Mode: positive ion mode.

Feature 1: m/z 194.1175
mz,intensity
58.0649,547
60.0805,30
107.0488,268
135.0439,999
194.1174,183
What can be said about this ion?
Tentatively (4-carboxyphenyl)methyl-trimethylazanium, C[N+](C)(C)Cc1ccc(C(=O)O)cc1 (C11H16NO2, [M]+). RT 53 s.
Candidates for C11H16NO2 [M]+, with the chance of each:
- (4-carboxyphenyl)methyl-trimethylazanium, C[N+](C)(C)Cc1ccc(C(=O)O)cc1, p=0.57
- (3-carboxyphenyl)methyl-trimethylazanium, C[N+](C)(C)Cc1cccc(C(=O)O)c1, p=0.06
- not listed, p=0.37
Peak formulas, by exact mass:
- 194.1174 = C11H16NO2+ (precursor)
- 135.0439 = C8H7O2+
- 107.0488 = C7H7O+
- 58.0649 = C3H8N+

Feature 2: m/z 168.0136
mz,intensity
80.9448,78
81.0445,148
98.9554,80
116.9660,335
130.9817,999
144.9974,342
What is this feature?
Reads as inorganic or metal-containing ion. RT 57 s.

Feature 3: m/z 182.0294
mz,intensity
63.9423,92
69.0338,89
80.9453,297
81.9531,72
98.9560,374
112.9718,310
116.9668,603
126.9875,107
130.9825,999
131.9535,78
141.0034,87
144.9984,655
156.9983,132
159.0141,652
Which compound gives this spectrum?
Reads as inorganic or metal-containing ion. RT 58 s.

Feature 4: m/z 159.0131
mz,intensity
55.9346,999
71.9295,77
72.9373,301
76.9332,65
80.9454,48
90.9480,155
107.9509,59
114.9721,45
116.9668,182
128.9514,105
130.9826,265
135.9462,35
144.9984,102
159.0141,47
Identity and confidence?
Reads as inorganic or metal-containing ion. RT 59 s.

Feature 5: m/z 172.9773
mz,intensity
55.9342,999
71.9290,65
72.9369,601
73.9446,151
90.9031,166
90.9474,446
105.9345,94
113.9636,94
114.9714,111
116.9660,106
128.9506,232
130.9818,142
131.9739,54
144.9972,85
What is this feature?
Reads as inorganic or metal-containing ion. RT 59 s.

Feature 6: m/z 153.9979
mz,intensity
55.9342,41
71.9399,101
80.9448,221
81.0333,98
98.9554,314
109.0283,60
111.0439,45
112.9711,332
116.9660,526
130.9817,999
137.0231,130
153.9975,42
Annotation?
Reads as inorganic or metal-containing ion. RT 60 s.

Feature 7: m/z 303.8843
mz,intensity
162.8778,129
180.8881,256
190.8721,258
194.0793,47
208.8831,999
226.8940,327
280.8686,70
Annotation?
Reads as inorganic or metal-containing ion. RT 63 s.

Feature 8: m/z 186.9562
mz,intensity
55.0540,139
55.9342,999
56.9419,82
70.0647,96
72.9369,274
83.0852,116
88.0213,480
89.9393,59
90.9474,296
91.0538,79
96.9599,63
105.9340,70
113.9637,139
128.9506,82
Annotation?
Reads as inorganic or metal-containing ion. RT 71 s.

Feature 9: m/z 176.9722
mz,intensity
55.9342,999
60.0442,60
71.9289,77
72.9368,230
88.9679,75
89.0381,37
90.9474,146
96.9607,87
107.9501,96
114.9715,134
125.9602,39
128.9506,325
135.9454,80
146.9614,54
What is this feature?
Reads as inorganic or metal-containing ion. RT 82 s.

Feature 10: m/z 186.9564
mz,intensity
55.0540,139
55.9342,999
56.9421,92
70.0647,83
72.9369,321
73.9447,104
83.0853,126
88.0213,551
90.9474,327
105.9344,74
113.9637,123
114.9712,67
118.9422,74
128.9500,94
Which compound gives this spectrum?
Reads as inorganic or metal-containing ion. RT 93 s.

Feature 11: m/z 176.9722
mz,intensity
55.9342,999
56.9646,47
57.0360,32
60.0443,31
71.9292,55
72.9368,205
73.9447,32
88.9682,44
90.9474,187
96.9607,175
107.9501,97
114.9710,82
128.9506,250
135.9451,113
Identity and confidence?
Reads as inorganic or metal-containing ion. RT 104 s.

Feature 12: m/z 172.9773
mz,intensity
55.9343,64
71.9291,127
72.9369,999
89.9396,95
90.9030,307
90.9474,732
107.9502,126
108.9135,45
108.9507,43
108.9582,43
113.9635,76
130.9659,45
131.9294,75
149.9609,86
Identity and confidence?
Reads as inorganic or metal-containing ion. RT 105 s.

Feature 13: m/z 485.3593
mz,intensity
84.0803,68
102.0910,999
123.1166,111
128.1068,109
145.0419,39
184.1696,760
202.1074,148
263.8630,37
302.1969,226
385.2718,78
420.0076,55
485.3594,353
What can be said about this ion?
Tentatively CC1(C)CC(OC(=O)CCC(=O)OC2CC(C)(C)N(CCO)C(C)(C)C2)CC(C)(C)N1CCO or a related isomer (C26H48N2O6, [M+H]+). Class: Piperidines. RT 127 s.
Candidates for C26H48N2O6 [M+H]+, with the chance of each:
- CC1(C)CC(OC(=O)CCC(=O)OC2CC(C)(C)N(CCO)C(C)(C)C2)CC(C)(C)N1CCO, p=0.31
- CCON1C(C)(C)CC(OC(=O)CCC(=O)OC2CC(C)(C)N(OCC)C(C)(C)C2)CC1(C)C, p=0.05
- not listed, p=0.64
Peak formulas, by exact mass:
- 485.3594 = C26H49N2O6+ (precursor)
- 385.2718 = C25H37O3+
- 202.1074 = C9H16NO4+
- 184.1696 = C11H22NO+
- 128.1068 = C7H14NO+
- 123.1166 = C9H15+
- 102.0910 = C5H12NO+
- 84.0803 = C5H10N+

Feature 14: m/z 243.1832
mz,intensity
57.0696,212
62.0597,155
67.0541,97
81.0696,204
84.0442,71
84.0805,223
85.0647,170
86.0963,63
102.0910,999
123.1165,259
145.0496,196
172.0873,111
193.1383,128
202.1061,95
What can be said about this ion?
Small ions: 123.1165 C9H15+, 102.0910 C5H12NO+, 86.0963 C5H12N+, 84.0805 C5H10N+, 84.0442 C4H6NO+, 81.0696 C6H9+, 67.0541 C5H7+, 57.0696 C4H9+. Commonly read as 84.0805 (lysine or pipecolate immonium), though other structures fit. RT 127 s.

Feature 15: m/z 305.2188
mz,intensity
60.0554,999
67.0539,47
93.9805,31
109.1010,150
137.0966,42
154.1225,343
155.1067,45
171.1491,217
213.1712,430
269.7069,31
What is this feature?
Best ion formula, uncertain: C13H29N4O4+. Another ion of the same compound would help confirm this. RT 139 s.
Peak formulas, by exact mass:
- 213.1712 = C10H21N4O+
- 171.1491 = C9H19N2O+
- 155.1067 = C9H15O2+
- 154.1225 = C9H16NO+
- 137.0966 = C9H13O+
- 109.1010 = C8H13+
- 67.0539 = C5H7+

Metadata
Species named by the depositors: Amycolatopsis japonicum
Instrument: Orbitrap ID-X
Preparation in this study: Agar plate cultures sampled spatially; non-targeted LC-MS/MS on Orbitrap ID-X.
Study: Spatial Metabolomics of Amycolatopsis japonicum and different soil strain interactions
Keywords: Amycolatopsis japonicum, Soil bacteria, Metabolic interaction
